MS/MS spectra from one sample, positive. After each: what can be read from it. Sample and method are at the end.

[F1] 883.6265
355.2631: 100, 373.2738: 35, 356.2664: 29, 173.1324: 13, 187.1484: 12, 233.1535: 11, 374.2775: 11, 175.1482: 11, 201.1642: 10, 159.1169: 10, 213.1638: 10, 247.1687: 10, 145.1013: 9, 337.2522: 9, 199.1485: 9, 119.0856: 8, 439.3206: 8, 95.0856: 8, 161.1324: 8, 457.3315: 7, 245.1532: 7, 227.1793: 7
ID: Low-mass fragments fit 161.1324 C12H17+, 159.1169 C12H15+, 145.1013 C11H13+, 119.0856 C9H11+, 95.0856 C7H11+. No formula scored well. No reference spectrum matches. Elutes at 263 s.

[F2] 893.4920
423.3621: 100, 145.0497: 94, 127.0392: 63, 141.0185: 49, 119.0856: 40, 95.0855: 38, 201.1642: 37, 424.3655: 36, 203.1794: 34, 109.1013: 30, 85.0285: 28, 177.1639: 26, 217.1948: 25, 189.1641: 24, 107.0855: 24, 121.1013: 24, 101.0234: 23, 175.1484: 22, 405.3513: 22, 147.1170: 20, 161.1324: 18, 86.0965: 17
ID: Low-mass fragments fit 147.1170 C11H15+, 121.1013 C9H13+, 119.0856 C9H11+, 109.1013 C8H13+, 107.0855 C8H11+, 101.0234 C4H5O3+, 95.0855 C7H11+, 85.0285 C4H5O2+. No formula scored well. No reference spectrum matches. Elutes at 292 s.

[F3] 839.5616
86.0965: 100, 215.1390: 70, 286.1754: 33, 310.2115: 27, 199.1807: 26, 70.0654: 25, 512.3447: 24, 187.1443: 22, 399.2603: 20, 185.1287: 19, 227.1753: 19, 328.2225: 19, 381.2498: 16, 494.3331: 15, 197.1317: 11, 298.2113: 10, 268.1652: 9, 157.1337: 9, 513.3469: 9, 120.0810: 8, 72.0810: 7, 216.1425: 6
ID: Best ion formula, uncertain: C41H75N8O10+. Confidence 0.52. Elutes at 205 s.

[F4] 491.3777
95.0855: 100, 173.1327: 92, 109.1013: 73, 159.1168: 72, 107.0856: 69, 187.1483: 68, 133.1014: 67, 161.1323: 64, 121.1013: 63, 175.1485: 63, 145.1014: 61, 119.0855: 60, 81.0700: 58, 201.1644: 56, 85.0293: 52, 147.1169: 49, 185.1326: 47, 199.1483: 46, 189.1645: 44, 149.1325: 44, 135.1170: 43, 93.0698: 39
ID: Low-mass fragments fit 173.1327 C13H17+, 159.1168 C12H15+, 145.1014 C11H13+, 133.1014 C10H13+, 121.1013 C9H13+, 109.1013 C8H13+, 107.0856 C8H11+, 95.0855 C7H11+. No formula scored well. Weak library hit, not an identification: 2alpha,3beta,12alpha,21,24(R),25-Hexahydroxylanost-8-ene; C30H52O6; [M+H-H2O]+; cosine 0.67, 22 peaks. Elutes at 270 s.

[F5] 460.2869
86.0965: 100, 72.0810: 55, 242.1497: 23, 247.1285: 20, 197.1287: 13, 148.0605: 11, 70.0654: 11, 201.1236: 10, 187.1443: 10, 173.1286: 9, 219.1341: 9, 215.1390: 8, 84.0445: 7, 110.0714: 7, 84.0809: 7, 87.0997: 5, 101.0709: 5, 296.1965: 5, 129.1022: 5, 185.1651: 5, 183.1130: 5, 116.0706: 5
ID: Low-mass fragments fit 101.0709 C4H9N2O+, 86.0965 C5H12N+, 84.0809 C5H10N+, 84.0445 C4H6NO+, 72.0810 C4H10N+, 70.0654 C4H8N+. No formula scored well. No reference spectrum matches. Elutes at 100 s.

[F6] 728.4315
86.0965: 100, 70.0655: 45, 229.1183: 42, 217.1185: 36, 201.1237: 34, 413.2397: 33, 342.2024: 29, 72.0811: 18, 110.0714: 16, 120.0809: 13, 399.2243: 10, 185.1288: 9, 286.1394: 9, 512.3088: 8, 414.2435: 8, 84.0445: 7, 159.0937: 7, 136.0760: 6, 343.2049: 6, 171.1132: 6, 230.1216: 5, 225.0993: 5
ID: Low-mass fragments fit 120.0809 C8H10N+, 86.0965 C5H12N+, 84.0445 C4H6NO+, 72.0811 C4H10N+, 70.0655 C4H8N+. No formula scored well. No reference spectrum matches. Elutes at 162 s.

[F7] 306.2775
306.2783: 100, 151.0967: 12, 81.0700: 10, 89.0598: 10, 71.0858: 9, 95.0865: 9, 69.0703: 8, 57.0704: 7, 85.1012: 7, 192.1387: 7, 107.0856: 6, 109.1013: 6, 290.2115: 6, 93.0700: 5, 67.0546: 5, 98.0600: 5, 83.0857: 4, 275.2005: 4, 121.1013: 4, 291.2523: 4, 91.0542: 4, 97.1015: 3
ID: Best ion formula, uncertain: C20H36NO+. Possibly formed in the source. Confidence 0.69. Elutes at 309 s.

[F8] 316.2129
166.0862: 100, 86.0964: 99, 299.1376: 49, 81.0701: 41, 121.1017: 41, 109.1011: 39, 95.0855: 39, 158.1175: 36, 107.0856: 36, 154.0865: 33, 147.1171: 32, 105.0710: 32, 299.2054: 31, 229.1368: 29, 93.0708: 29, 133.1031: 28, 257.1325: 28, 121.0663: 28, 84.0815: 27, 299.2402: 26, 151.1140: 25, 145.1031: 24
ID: Low-mass fragments fit 121.1017 C9H13+, 109.1011 C8H13+, 107.0856 C8H11+, 105.0710 C8H9+, 95.0855 C7H11+, 93.0708 C7H9+, 86.0964 C5H12N+, 81.0701 C6H9+. No formula scored well. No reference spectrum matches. Elutes at 196 s.

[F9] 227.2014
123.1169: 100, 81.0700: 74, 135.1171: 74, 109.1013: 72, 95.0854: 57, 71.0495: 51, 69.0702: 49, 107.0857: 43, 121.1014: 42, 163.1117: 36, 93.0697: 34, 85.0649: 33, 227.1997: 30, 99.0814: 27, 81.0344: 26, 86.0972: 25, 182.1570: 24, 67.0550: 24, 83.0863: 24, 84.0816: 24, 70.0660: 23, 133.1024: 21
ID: Low-mass fragments fit 123.1169 C9H15+, 109.1013 C8H13+, 99.0814 C6H11O+, 95.0854 C7H11+, 83.0863 C6H11+, 81.0700 C6H9+, 69.0702 C5H9+, 67.0550 C5H7+. No formula scored well. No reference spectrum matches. Elutes at 205 s.

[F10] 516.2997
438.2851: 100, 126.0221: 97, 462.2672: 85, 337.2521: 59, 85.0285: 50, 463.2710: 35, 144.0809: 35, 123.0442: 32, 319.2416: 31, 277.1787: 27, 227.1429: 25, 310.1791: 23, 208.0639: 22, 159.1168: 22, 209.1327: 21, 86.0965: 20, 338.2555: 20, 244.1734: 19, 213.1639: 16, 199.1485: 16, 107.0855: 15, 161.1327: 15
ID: Precursor loses 3 H2O to 462.2672. [M+H]+ of C26H45NO7S; a weak lead is Taurocholic acid, CC(CCC(=O)NCCS(=O)(=O)O)C1CCC2C3C(O)CC4CC(O)CCC4(C)C3CC(O)C12C or something close to it. Likely class: Steroids and steroid derivatives. Confidence 0.60. Elutes at 224 s.
Possible structures for C26H45NO7S [M+H]+ (probability): taurohyocholic acid, CC(CCC(=O)NCCS(=O)(=O)O)C1CCC2C3C(O)C(O)C4CC(O)CCC4(C)C3CCC12C 0.10; CC(CCC(=O)NCCS(=O)(=O)O)C1CCC2C3(O)CCC4CC(O)CCC4(C)C3CC(O)C12C 0.09; Taurocholic acid, CC(CCC(=O)NCCS(=O)(=O)O)C1CCC2C3C(O)CC4CC(O)CCC4(C)C3CC(O)C12C 0.04; none of these 0.77

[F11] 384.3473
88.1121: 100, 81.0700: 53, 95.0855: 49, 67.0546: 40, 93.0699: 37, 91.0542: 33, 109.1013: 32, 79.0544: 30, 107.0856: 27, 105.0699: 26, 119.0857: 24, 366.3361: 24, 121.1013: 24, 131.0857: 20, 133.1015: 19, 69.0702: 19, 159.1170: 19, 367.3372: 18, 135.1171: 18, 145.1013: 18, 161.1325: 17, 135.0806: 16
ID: Precursor loses H2O to 366.3361. Ion C23H46NO3+, likely [M+H]+ of C23H45NO3; structure open. Confidence 0.90. Elutes at 317 s.

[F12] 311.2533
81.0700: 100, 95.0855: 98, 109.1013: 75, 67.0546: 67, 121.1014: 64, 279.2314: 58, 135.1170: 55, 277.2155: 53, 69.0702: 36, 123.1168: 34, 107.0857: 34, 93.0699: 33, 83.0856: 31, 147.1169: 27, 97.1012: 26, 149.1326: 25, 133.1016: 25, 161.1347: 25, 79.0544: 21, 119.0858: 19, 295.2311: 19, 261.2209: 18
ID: Low-mass fragments fit 135.1170 C10H15+, 123.1168 C9H15+, 121.1014 C9H13+, 109.1013 C8H13+, 95.0855 C7H11+, 81.0700 C6H9+, 69.0702 C5H9+, 67.0546 C5H7+. No formula scored well. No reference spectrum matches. Elutes at 296 s.

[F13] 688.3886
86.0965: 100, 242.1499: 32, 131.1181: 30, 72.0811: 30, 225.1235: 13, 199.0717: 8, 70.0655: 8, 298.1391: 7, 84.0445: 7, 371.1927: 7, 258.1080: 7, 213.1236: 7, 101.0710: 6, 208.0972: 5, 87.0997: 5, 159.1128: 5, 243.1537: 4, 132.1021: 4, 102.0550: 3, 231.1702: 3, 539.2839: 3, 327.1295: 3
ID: Ion C30H54N7O11+, likely [M+H]+ of C30H53N7O11; structure open. Likely class: Carboxylic acids and derivatives. Confidence 0.76. Elutes at 141 s.

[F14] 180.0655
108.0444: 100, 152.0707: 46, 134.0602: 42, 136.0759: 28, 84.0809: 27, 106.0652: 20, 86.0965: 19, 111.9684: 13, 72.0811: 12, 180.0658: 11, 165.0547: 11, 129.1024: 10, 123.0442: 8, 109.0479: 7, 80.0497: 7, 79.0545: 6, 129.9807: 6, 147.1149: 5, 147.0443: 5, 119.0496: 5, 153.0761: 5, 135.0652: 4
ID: Precursor loses CO to 152.0707, CO2 to 136.0759, CH2O2 to 134.0602, C2H2O3 to 106.0652. Ion formula C9H10NO3+; adduct and structure open. A better scan would help confirm this. Confidence 0.97. Elutes at 76 s.
Possible structures (probability): 2-[2-formyl-5-(hydroxymethyl)pyrrol-1-yl]propanoic acid, CC(C(=O)O)n1c(C=O)ccc1CO as [M+H-H2O]+ (in silico) 0.07; CC1C(=O)OCc2ccc(C=O)n21 as [M+H]+ 0.03; none of these 0.90

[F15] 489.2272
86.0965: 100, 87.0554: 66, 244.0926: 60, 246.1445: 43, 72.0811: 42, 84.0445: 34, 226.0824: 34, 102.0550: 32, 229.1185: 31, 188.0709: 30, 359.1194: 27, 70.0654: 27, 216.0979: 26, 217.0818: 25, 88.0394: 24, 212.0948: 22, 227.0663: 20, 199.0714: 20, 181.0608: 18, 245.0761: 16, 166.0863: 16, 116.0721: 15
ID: [M+H]+ of C19H32N6O9; a weak lead is CCC(C)C(NC(=O)C(CC(N)=O)NC(=O)C(CCC(=O)O)NC(=O)C(N)CC(N)=O)C(=O)O or something close to it. Confidence 0.52. Elutes at 65 s.
Possible structures for C19H32N6O9 [M+H]+ (probability): CCC(C)C(NC(=O)C(CC(N)=O)NC(=O)C(CCC(=O)O)NC(=O)C(N)CC(N)=O)C(=O)O 0.19; CC(C)CC(NC(=O)C(CC(N)=O)NC(=O)C(CCC(=O)O)NC(=O)C(N)CC(N)=O)C(=O)O (in silico) 0.05; none of these 0.76

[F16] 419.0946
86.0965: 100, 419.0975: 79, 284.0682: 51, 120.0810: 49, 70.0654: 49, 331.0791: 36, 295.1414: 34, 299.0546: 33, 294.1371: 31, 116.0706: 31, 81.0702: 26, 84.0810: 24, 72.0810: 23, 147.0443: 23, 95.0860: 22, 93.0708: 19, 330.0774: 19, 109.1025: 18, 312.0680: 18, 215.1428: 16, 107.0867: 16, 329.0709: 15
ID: Low-mass fragments fit 120.0810 C8H10N+, 116.0706 C5H10NO2+, 95.0860 C7H11+, 86.0965 C5H12N+, 84.0810 C5H10N+, 81.0702 C6H9+, 72.0810 C4H10N+, 70.0654 C4H8N+. No formula scored well. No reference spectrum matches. Elutes at 211 s.

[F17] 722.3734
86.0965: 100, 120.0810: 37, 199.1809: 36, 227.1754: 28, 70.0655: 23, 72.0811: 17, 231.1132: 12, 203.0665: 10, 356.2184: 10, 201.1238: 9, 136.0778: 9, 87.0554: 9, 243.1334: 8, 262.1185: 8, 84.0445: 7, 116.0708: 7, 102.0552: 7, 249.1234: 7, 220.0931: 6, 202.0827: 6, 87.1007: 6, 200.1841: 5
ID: Low-mass fragments fit 120.0810 C8H10N+, 116.0708 C5H10NO2+, 102.0552 C4H8NO2+, 87.0554 C3H7N2O+, 86.0965 C5H12N+, 84.0445 C4H6NO+, 72.0811 C4H10N+, 70.0655 C4H8N+. No formula scored well. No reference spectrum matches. Elutes at 153 s.

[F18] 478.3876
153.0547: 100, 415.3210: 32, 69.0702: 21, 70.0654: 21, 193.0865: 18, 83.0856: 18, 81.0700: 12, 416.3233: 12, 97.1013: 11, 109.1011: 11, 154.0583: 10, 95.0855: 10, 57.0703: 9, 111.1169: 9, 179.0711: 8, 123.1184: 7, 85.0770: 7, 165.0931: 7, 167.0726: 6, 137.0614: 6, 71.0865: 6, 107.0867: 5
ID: Best ion formula, uncertain: C29H52NO4+. This ion alone may not settle the call. Confidence 0.84. Elutes at 350 s.

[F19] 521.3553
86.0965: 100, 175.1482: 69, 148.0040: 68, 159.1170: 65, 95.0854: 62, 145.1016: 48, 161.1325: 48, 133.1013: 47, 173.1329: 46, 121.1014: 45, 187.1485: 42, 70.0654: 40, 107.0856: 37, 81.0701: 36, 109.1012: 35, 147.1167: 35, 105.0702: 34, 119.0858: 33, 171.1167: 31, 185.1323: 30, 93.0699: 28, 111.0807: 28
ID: Low-mass fragments fit 173.1329 C13H17+, 161.1325 C12H17+, 159.1170 C12H15+, 145.1016 C11H13+, 133.1013 C10H13+, 121.1014 C9H13+, 95.0854 C7H11+, 86.0965 C5H12N+. No formula scored well. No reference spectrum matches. Elutes at 227 s.

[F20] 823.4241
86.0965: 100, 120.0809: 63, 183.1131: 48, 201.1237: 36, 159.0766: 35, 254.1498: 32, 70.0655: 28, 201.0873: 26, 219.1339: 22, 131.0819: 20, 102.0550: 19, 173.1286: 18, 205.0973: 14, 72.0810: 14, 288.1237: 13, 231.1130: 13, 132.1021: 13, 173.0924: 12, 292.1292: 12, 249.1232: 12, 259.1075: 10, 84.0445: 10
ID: Best ion formula, uncertain: C37H59N8O13+. Confidence 0.78. Elutes at 170 s.

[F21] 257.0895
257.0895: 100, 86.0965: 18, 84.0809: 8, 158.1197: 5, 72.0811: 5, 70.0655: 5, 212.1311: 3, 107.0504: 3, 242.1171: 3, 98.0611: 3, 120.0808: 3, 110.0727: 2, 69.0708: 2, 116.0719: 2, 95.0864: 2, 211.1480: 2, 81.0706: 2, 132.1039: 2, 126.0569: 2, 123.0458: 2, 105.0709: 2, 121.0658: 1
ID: Ion C12H14N2NaO3+, likely [M+Na]+ of C12H14N2O3; structure open. This ion alone may not settle the call. Confidence 0.73. Elutes at 150 s.

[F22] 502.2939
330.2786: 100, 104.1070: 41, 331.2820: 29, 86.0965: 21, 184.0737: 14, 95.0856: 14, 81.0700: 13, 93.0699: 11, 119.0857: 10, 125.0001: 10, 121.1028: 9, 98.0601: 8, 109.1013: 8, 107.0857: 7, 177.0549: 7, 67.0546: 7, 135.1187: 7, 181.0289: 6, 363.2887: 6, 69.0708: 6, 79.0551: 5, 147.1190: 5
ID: [M+H]+ of C25H44NO7P; a weak lead is GP-NAE 20:4, CCCCCC=CCC=CCC=CCC=CCCCC(=O)NCCOP(=O)(O)OCC(O)CO or something close to it. Likely class: Glycerophospholipids. Confidence 0.50. Elutes at 310 s.
Possible structures for C25H44NO7P [M+H]+ (probability): GP-NAE 20:4, CCCCCC=CCC=CCC=CCC=CCCCC(=O)NCCOP(=O)(O)OCC(O)CO 0.40; CCCCCCCCCCCC=CC=CC=CC=CC(=O)C(CN)OP(=O)(O)OCC(O)CO 0.09; none of these 0.51

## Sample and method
Organism: Mus musculus
Acquired on: Q-Exactive
Preparation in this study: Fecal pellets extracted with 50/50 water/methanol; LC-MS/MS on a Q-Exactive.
Time: collection 1
Medium: high-fat diet
Dose: 8 weeks
Extract: 50/50 water/methanol
Genotype: LDLR knockout
Latitude and longitude as deposited: 32.84 N, 117.26 W
Setting: On counter
Treatment: room air control
Cage: 4
Material: feces
Study: Mouse Fecal Metabolites
